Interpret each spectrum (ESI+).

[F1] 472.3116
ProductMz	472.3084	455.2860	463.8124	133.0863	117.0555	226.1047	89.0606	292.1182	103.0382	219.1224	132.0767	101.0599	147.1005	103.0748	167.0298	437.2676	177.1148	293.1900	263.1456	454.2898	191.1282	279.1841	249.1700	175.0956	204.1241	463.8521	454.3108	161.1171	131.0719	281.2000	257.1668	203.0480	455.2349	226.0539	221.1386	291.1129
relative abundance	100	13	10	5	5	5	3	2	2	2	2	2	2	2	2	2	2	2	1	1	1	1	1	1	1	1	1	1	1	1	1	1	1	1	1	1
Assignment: Tentative composition C21H46NO10+. The call may need more than this one scan. Elutes at 0.4 min.
Assigned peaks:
89.0606 = C4H9O2+
101.0599 = C5H9O2+
103.0382 = C4H7O3+
103.0748 = C5H11O2+
117.0555 = C5H9O3+
133.0863 = C6H13O3+
161.1171 = C8H17O3+
175.0956 = C8H15O4+
177.1148 = C11H15NO+•
191.1282 = C9H19O4+
204.1241 = C9H18NO4+
219.1224 = C10H19O5+
221.1386 = C10H21O5+
249.1700 = C12H25O5+
455.2860 = C21H43O10+ loss of NH3
472.3084 = C21H46NO10+ precursor

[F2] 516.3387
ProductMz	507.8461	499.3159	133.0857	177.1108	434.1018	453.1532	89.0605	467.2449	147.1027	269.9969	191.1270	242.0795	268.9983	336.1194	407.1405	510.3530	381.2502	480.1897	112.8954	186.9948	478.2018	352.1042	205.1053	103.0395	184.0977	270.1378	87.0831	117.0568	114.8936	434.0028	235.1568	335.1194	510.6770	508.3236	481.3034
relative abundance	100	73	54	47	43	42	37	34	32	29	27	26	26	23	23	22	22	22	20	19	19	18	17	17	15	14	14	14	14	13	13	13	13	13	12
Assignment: Precursor loses H2O + NH3 to 481.3034. Low-mass fragments fit 147.1027 C7H15O3+, 103.0395 C4H7O3+, 89.0605 C4H9O2+. Commonly read as 89.0605 (polyethylene glycol unit), though other structures fit. Elutes at 0.4 min.

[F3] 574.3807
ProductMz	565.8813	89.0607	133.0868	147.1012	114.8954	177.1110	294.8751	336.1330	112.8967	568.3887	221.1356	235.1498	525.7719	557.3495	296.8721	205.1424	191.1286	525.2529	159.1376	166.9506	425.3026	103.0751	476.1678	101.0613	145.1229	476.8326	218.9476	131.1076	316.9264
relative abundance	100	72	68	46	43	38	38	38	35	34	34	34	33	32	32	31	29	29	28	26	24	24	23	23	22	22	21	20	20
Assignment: Low-mass fragments fit 145.1229 C8H17O2+, 133.0868 C6H13O3+, 131.1076 C7H15O2+, 89.0607 C4H9O2+. Commonly read as 133.0868 (polyethylene glycol unit), 89.0607 (polyethylene glycol unit), though other structures fit. Elutes at 0.4 min.

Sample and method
Sample origin: Homo sapiens
Material: postmortem serum
Method: positive mode
Clinical group: Sudden Infant Death Syndrome
Dataset: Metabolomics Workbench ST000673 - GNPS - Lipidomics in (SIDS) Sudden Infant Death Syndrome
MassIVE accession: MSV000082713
